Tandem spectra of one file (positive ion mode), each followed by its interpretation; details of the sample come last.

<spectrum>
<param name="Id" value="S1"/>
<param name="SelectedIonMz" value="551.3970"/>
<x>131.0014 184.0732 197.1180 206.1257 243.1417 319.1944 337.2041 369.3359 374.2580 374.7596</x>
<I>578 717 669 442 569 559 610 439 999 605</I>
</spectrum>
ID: Not annotated. Observed at 10.1 min.

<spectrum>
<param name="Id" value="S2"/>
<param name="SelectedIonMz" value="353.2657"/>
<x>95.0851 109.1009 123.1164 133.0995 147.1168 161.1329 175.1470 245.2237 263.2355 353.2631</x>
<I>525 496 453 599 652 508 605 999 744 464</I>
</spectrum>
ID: Low-mass fragments fit 161.1329 C12H17+, 147.1168 C11H15+, 123.1164 C9H15+, 109.1009 C8H13+, 95.0851 C7H11+. Formula candidates: C21H37O4+ (79% of fragment height). Observed at 10.5 min.

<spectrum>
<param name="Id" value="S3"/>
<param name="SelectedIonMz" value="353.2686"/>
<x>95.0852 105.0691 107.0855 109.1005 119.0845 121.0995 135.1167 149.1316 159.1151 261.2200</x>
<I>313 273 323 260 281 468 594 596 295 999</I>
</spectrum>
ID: Likely the lipid MG 18:3 (C21H36O4, [M+H]+). Confidence 0.82. Observed at 9.7 min.

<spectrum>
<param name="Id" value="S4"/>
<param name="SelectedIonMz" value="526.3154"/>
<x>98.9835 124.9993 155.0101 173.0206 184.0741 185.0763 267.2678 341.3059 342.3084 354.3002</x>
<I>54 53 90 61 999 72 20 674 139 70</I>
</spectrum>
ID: A weak lead: LPS 18:0, C24H48NO9P, [M+H]+. Confidence 0.58. Observed at 9.3 min.

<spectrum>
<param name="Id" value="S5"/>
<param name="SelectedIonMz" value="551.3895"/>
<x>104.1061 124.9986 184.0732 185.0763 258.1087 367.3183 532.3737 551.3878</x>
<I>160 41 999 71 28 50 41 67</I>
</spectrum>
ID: A weak lead: LPC 20:1, C28H56NO7P, [M+H]+. The selected precursor is its M+1 isotope peak. Confidence 0.69. Observed at 9.6 min.

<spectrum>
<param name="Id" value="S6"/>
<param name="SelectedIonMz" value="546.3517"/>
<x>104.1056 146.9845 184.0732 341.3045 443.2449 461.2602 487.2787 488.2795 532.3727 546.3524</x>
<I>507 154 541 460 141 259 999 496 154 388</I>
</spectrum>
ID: Neutral losses: C3H9N to 487.2787. A weak lead: LPC 18:0, C26H54NO7P, [M+Na]+. Confidence 0.58. Observed at 10.0 min.

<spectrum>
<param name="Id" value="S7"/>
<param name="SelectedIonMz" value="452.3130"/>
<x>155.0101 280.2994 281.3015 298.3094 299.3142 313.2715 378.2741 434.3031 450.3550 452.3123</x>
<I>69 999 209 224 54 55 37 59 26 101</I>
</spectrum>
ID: A weak lead: LPE O-17:1, C22H46NO6P, [M+H]+. Confidence 0.63. Observed at 9.3 min.

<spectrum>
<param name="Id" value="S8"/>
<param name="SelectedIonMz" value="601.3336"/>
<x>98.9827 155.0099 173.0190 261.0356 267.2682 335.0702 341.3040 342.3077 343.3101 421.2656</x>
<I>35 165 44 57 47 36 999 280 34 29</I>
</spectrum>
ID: Likely the lipid LPI 18:0 (C27H53O12P, [M+H]+). Confidence 0.78. Observed at 9.2 min.

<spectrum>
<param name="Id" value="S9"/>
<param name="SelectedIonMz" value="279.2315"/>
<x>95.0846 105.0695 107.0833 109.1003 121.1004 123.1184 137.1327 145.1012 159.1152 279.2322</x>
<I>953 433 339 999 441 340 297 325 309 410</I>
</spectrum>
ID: A weak lead: FA 18:3, C18H30O2, [M+H]+. Confidence 0.52. Observed at 10.4 min.

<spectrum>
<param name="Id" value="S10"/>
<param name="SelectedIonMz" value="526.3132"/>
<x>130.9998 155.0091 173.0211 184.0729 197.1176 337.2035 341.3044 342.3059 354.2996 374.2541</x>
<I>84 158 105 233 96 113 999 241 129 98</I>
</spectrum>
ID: A weak lead: LPS 18:0, C24H48NO9P, [M+H]+. Confidence 0.55. Observed at 10.4 min.

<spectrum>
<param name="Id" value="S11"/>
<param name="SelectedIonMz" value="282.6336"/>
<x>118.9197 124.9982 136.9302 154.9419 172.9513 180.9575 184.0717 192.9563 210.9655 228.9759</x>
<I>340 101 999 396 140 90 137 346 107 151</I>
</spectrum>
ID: Reads as inorganic or metal-containing ion. Confidence 0.80. Observed at 9.3 min.

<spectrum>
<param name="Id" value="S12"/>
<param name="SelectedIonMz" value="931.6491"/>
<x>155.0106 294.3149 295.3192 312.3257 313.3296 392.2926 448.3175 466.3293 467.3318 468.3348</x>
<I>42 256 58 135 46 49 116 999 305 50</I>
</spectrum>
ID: Tentative composition C46H97N2O12P2+. Confidence 0.80. Observed at 9.6 min.

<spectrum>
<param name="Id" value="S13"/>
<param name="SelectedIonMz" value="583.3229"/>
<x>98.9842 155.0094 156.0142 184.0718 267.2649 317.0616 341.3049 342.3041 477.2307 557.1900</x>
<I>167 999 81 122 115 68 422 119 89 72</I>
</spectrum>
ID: Likely the lipid LPI 18:0 (C27H53O12P, [M+H-H2O]+). Confidence 0.74. Observed at 9.2 min.

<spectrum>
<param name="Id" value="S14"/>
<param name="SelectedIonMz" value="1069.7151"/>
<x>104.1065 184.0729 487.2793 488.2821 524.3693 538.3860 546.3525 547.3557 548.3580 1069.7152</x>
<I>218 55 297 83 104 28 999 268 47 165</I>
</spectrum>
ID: The ion is C52H108N2NaO14P2+. Much of the strong signal is not assigned to this ion. Observed at 9.5 min.

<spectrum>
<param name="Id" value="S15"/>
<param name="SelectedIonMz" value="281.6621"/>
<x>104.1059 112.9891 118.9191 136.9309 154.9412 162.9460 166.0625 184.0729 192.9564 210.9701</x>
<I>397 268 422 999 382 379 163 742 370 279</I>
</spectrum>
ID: Reads as inorganic or metal-containing ion. A better scan would help confirm this. Confidence 0.78. Observed at 9.5 min.

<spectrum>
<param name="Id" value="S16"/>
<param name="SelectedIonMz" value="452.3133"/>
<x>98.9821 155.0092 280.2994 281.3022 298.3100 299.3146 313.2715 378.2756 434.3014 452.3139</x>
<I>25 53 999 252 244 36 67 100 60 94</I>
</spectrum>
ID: A weak lead: LPE O-17:1, C22H46NO6P, [M+H]+. Confidence 0.63. Observed at 9.2 min.

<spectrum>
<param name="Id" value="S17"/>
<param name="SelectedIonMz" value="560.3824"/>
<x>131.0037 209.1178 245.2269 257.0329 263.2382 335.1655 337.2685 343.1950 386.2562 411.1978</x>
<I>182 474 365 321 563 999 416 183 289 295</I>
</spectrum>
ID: No confident match or formula. Observed at 10.2 min.

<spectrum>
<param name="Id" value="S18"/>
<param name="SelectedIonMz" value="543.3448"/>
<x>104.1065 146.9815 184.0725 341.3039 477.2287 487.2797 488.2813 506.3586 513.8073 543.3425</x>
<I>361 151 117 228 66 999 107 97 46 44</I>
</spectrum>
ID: Neutral losses: C4H8 to 487.2797. Low-mass fragments fit 104.1065 C5H14NO+. Observed at 9.5 min.

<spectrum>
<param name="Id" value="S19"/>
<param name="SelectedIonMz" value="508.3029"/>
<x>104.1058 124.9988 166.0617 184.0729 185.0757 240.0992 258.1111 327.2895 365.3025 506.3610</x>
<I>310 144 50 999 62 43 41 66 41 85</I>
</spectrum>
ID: C24H47NO8P+; most likely C24H46NO8P as [M+H]+. No structure assigned. Class: Glycerophospholipids. Confidence 0.80. Observed at 9.3 min.

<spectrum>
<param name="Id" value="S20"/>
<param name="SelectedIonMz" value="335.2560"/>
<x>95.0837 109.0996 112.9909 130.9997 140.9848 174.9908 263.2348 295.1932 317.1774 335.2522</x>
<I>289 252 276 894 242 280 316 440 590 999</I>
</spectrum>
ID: The ion is C19H36NaO3+. Another ion of the same compound would help confirm this. Much of the strong signal is not assigned to this ion. Observed at 10.4 min.

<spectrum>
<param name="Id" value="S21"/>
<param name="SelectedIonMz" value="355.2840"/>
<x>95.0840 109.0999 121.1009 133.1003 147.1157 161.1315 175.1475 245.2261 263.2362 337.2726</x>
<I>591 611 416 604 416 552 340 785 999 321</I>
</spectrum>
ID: Neutral losses: H2O to 337.2726. C21H39O4+; most likely C21H38O4 as [M+H]+. No structure assigned. Confidence 0.92. Observed at 10.1 min.

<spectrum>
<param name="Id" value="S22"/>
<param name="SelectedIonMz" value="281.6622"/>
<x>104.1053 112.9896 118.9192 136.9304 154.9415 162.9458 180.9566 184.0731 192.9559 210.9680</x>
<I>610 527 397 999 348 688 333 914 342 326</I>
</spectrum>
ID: Reads as inorganic or metal-containing ion. A better scan would help confirm this. Confidence 0.78. Observed at 9.4 min.

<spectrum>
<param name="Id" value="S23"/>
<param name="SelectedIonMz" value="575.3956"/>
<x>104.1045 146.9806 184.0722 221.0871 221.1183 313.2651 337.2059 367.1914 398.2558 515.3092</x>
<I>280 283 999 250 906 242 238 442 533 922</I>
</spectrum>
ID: Unknown. Observed at 10.2 min.

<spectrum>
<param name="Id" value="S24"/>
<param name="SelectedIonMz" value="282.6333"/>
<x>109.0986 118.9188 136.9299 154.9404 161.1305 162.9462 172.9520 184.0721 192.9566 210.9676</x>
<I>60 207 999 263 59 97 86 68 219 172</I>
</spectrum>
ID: Reads as inorganic or metal-containing ion. Confidence 0.80. Observed at 9.2 min.

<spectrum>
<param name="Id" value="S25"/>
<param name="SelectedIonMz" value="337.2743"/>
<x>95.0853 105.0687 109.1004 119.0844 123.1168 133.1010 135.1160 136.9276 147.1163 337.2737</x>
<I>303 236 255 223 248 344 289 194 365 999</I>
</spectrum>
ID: Tentative composition C21H37O3+. Confidence 0.88. Observed at 10.1 min.

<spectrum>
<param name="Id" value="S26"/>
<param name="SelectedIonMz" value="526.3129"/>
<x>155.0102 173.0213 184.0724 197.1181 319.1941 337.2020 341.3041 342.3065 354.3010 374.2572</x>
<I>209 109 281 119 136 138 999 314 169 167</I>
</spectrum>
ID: A weak lead: LPS 18:0, C24H48NO9P, [M+H]+. Confidence 0.55. Observed at 10.4 min.

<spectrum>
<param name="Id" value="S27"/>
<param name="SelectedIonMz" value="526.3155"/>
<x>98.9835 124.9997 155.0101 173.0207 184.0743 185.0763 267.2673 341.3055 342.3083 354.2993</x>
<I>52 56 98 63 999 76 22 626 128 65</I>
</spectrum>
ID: A weak lead: LPS 18:0, C24H48NO9P, [M+H]+. Confidence 0.58. Observed at 9.3 min.

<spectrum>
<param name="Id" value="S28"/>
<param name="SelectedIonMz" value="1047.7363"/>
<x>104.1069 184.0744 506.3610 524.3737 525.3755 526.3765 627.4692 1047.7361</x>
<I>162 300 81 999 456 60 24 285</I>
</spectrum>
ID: The ion is C52H109N2O14P2+. Much of the strong signal is not assigned to this ion. Observed at 9.4 min.

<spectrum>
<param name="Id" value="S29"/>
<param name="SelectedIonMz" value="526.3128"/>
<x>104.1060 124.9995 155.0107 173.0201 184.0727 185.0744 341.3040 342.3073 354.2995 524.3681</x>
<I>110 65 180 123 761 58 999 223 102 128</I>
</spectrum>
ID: A weak lead: LPS 18:0, C24H48NO9P, [M+H]+. Confidence 0.58. Observed at 10.1 min.

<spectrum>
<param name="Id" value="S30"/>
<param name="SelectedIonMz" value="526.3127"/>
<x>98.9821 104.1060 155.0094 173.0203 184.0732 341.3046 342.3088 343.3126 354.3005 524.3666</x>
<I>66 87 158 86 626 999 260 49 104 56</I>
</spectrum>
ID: A weak lead: LPS 18:0, C24H48NO9P, [M+H]+. Confidence 0.57. Observed at 10.1 min.

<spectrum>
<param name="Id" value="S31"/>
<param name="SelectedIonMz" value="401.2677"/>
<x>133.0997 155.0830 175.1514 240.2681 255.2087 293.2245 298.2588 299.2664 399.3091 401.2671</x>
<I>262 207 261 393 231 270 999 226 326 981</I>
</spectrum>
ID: Neutral losses: C6H10O4 to 255.2087. Tentative composition C25H37O4+. Much of the strong signal is not assigned to this ion. Observed at 10.2 min.

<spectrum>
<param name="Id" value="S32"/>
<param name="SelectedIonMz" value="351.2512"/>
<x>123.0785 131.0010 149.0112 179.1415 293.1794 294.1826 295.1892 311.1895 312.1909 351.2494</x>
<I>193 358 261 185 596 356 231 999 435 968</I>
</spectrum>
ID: Neutral losses: C4H8 to 295.1892. Tentative composition C21H35O4+. A better scan would help confirm this. Much of the strong signal is not assigned to this ion. Observed at 9.9 min.

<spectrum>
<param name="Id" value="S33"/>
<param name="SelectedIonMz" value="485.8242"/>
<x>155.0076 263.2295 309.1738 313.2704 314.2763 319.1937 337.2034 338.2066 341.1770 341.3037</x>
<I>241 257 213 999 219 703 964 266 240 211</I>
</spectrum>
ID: Unknown. Observed at 10.4 min.

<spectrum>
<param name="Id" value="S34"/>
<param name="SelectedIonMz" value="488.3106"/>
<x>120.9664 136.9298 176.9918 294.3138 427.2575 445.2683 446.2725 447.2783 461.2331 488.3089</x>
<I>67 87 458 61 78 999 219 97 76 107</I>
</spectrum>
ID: A weak lead: LPE O-18:1, C23H48NO6P, [M+Na]+. Confidence 0.68. Observed at 9.6 min.

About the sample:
Organism: Mus musculus
Acquired on: maXis
Preparation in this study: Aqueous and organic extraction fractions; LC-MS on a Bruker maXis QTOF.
Run details: extract: aqueous
Data set: Mouse dataset
Accession: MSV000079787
